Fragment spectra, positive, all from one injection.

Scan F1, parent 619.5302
m/z: 95.0854 Int.: 20.13 C7H11+
m/z: 97.1011 Int.: 12.13 C7H13+
m/z: 109.1013 Int.: 17.93 C8H13+
m/z: 121.1014 Int.: 14.48 C9H13+
m/z: 123.1171 Int.: 13.02 C9H15+
m/z: 135.1172 Int.: 12.12 C10H15+
m/z: 527.4838 Int.: 58.94 C36H63O2+ (loss of C3H8O3)
m/z: 545.4943 Int.: 61.77 C36H65O3+ (loss of C3H6O2)
m/z: 601.5203 Int.: 45.51 C39H69O4+ (loss of H2O)
m/z: 619.5308 Int.: 100.00 C39H71O5+ precursor
Likely formula C39H70O5 ([M+H]+, ion C39H71O5+). Confidence 0.85. Retention time: 1352 s.

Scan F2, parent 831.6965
m/z: 184.0737 Int.: 100.00 C5H15NO4P+
m/z: 185.0774 Int.: 7.26
Likely formula C47H95N2O7P ([M+H]+, ion C47H96N2O7P+). Confidence 0.85. Retention time: 1352 s.

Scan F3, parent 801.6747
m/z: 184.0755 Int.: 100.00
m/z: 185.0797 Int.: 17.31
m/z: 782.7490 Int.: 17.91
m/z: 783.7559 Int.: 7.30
Tentatively the lipid SM 41:2;O2 (C46H91N2O6P, [M+H]+). The selected precursor is its M+2 isotope peak. Confidence 0.56. Retention time: 1357 s.

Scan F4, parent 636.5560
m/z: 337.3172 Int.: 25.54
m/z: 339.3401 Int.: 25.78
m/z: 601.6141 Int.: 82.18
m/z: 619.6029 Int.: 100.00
Likely inorganic or metal-containing ion. Confidence 0.80. Retention time: 1357 s.

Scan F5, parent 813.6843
m/z: 184.0630 Int.: 100.00 C11H8N2O+•
m/z: 753.6046 Int.: 35.47 C44H84NO6P+•
m/z: 754.5881 Int.: 18.80
m/z: 783.4051 Int.: 7.12
m/z: 795.7283 Int.: 11.32
Likely the lipid SM 42:2;O2 (C47H93N2O6P, [M+H]+). A better scan would help confirm this. Confidence 0.84. Retention time: 1360 s.

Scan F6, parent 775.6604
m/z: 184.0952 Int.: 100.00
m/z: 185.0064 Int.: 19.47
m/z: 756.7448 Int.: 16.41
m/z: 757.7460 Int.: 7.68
Tentative composition C44H90N2O6P+. The selected precursor is its M+2 isotope peak. Retention time: 1360 s.

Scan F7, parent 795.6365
m/z: 146.9823 Int.: 19.63 C2H5NaO4P+
m/z: 612.5707 Int.: 100.00
m/z: 613.5746 Int.: 39.04
m/z: 736.5642 Int.: 34.40 C41H80NNaO6P+ (loss of C3H9N)
m/z: 737.5677 Int.: 14.32
Likely formula C44H89N2O6P ([M+Na]+, ion C44H89N2NaO6P+). Confidence 0.78. Retention time: 1360 s.

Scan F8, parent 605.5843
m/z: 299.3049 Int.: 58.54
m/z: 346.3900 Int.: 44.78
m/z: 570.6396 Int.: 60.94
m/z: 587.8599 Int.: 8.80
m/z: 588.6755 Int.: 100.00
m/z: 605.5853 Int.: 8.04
Likely inorganic or metal-containing ion. Confidence 0.65. Retention time: 1362 s.

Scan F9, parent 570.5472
m/z: 95.0855 Int.: 22.80 C7H11+
m/z: 97.1015 Int.: 5.73 C7H13+
m/z: 109.1013 Int.: 15.05 C8H13+
m/z: 121.1014 Int.: 10.89 C9H13+
m/z: 123.1171 Int.: 8.71 C9H15+
m/z: 135.1172 Int.: 12.13 C10H15+
m/z: 225.2220 Int.: 13.31 C15H29O+
m/z: 254.2868 Int.: 7.35
m/z: 272.2971 Int.: 15.43
m/z: 570.5486 Int.: 100.00 C35H72NO4+ precursor
Tentative composition C35H72NO4+. A better scan would help confirm this. Confidence 0.77. Retention time: 1362 s.

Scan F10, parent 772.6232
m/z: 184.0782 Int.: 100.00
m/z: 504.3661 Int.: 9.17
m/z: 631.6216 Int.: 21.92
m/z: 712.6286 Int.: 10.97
Tentative composition C44H87NO7P+. Much of the strong signal is not assigned to this ion. Retention time: 1363 s.

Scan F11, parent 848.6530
m/z: 184.0421 Int.: 100.00
m/z: 526.3703 Int.: 14.15
m/z: 562.4506 Int.: 4.01
m/z: 788.6674 Int.: 78.32
m/z: 789.6503 Int.: 64.40 C49H90O5P+ (loss of CHNO2)
Tentative composition C50H91NO7P+. A better scan would help confirm this. Confidence 0.79. Retention time: 1365 s.

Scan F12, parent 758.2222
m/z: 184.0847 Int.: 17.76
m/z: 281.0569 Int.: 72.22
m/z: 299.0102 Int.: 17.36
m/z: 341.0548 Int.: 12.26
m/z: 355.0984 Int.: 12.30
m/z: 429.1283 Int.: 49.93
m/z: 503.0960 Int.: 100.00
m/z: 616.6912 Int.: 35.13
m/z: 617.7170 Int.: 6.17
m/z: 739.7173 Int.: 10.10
Likely siloxane background ion. A better scan would help confirm this. Confidence 0.93. Retention time: 1368 s.

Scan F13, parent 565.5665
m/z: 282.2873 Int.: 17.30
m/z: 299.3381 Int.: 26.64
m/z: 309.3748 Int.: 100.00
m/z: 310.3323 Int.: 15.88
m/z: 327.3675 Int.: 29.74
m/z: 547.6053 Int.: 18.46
Tentative composition C36H73N2O2+. A better scan would help confirm this. Much of the strong signal is not assigned to this ion. Retention time: 1370 s.

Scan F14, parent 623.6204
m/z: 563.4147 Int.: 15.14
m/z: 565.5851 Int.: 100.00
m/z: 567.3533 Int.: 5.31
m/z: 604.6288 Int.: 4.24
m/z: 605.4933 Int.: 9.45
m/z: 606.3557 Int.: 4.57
Likely inorganic or metal-containing ion. A better scan would help confirm this. Confidence 0.78. Retention time: 1372 s.

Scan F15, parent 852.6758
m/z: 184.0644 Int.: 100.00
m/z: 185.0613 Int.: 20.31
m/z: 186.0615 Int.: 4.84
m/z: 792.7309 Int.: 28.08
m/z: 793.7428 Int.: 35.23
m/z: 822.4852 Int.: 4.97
Tentatively the lipid PC 42:3 (C50H94NO8P, [M+H-H2O]+). The selected precursor is its M+2 isotope peak. Confidence 0.63. Retention time: 1375 s.

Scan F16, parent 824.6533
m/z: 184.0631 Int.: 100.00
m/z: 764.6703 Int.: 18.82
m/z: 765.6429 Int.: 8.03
Tentative composition C48H91NO7P+. A better scan would help confirm this. Retention time: 1377 s.

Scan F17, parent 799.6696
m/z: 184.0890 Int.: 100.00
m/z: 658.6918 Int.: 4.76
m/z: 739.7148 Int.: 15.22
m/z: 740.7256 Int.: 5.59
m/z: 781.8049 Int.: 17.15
Likely the lipid SM 41:2;O2 (C46H91N2O6P, [M+H]+). A better scan would help confirm this. Confidence 0.80. Retention time: 1383 s.

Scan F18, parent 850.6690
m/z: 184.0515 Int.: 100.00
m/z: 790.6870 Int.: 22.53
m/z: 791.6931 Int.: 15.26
Likely formula C50H92NO7P ([M+H]+, ion C50H93NO7P+). A better scan would help confirm this. Confidence 0.74. Retention time: 1384 s.

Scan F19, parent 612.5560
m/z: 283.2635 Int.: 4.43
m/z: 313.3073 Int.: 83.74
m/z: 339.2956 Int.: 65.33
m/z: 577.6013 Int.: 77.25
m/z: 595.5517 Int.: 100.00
Tentative composition C37H74NO5+. A better scan would help confirm this. Retention time: 1399 s.

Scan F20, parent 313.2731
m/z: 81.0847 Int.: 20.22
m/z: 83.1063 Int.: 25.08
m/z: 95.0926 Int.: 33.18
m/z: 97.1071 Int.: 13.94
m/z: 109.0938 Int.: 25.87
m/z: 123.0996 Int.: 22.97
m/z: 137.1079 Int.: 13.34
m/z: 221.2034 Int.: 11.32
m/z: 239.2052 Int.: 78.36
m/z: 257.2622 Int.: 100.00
The ion is C19H37O3+. A better scan would help confirm this. Retention time: 1400 s.

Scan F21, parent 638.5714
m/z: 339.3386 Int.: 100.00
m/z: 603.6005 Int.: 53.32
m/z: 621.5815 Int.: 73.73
Tentative composition C39H76NO5+. A better scan would help confirm this. Much of the strong signal is not assigned to this ion. Retention time: 1401 s.

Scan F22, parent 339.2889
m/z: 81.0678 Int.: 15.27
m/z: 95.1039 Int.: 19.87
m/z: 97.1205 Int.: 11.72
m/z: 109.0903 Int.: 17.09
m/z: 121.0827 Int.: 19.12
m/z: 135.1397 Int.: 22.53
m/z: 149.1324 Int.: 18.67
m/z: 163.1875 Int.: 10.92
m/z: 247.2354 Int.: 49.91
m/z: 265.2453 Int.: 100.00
The ion is C21H39O3+. A better scan would help confirm this. Retention time: 1402 s.

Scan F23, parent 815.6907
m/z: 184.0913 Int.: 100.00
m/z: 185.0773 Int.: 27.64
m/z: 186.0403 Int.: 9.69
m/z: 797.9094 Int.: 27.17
Tentative composition C47H94N2O6P+. The selected precursor is its M+2 isotope peak. Retention time: 1405 s.

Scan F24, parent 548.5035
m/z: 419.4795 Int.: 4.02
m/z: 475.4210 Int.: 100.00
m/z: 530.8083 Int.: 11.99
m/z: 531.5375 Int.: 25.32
The ion is C35H66NO3+. A better scan would help confirm this. Much of the strong signal is not assigned to this ion. Retention time: 1406 s.

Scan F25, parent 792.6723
m/z: 252.2696 Int.: 12.88 C17H34N+
m/z: 264.2691 Int.: 100.00 C18H34N+
m/z: 265.2725 Int.: 11.41
m/z: 282.2800 Int.: 12.99 C18H36NO+
m/z: 614.6253 Int.: 4.78 C42H80NO+
Likely the lipid HexCer 42:2;O2 (C48H91NO8, [M+H-H2O]+). Confidence 0.81. Retention time: 1408 s.

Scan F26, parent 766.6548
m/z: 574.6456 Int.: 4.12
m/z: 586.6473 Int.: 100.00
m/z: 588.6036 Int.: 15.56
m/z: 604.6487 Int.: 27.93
The ion is C46H88NO7+. A better scan would help confirm this. Retention time: 1411 s.

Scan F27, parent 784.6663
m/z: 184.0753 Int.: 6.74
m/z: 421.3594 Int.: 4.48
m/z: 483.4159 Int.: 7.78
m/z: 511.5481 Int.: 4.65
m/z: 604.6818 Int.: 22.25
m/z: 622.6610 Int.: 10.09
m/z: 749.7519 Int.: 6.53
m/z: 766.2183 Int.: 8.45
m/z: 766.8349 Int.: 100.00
Tentative composition C46H90NO8+. A better scan would help confirm this. Much of the strong signal is not assigned to this ion. Retention time: 1413 s.

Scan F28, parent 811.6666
m/z: 146.9821 Int.: 10.69 C2H5NaO4P+
m/z: 184.0737 Int.: 15.83
m/z: 628.6009 Int.: 62.35
m/z: 752.5944 Int.: 100.00 C42H84NNaO6P+ (loss of C3H9N)
m/z: 811.6683 Int.: 24.71 C45H93N2NaO6P+ precursor
Likely the lipid SM 40:0;O2 (C45H93N2O6P, [M+Na]+). Confidence 0.77. Retention time: 1419 s.

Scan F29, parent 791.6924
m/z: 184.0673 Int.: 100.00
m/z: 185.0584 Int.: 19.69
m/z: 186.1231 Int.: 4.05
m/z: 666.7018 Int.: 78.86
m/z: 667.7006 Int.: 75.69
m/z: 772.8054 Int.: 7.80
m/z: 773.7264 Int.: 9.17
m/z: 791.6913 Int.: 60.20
Tentative composition C45H94N2O6P+. The selected precursor is its M+2 isotope peak. Confidence 0.56. Retention time: 1420 s.

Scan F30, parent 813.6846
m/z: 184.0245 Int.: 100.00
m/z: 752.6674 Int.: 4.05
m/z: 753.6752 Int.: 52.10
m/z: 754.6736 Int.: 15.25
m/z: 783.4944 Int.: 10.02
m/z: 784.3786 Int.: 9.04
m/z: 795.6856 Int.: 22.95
Tentative composition C47H94N2O6P+. A better scan would help confirm this. Retention time: 1422 s.

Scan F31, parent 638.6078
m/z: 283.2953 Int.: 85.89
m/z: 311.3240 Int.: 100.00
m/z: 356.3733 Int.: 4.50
Tentative composition C40H80NO4+. A better scan would help confirm this. Much of the strong signal is not assigned to this ion. Retention time: 1423 s.

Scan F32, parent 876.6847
m/z: 184.0766 Int.: 100.00 C12H10NO+
m/z: 526.3989 Int.: 24.40
m/z: 590.6311 Int.: 6.05
m/z: 816.7044 Int.: 8.09
m/z: 817.8257 Int.: 4.28
Likely the lipid PC O-44:6 (C52H94NO7P, [M+H]+). Confidence 0.80. Retention time: 1425 s.

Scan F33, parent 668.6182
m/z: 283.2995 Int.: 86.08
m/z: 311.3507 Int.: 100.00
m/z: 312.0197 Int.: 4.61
The ion is C41H82NO5+. A better scan would help confirm this. Retention time: 1427 s.

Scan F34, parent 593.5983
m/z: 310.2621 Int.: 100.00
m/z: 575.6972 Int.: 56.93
Tentative composition C38H77N2O2+. Retention time: 1435 s.

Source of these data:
Organism or sample type: Homo sapiens
Mass spectrometer: LTQ Velos ETD
Run details: material: blood plasma; clinical group: reference population, no known metabolic disease; method: LC-MS/MS lipidomics positive mode
Study: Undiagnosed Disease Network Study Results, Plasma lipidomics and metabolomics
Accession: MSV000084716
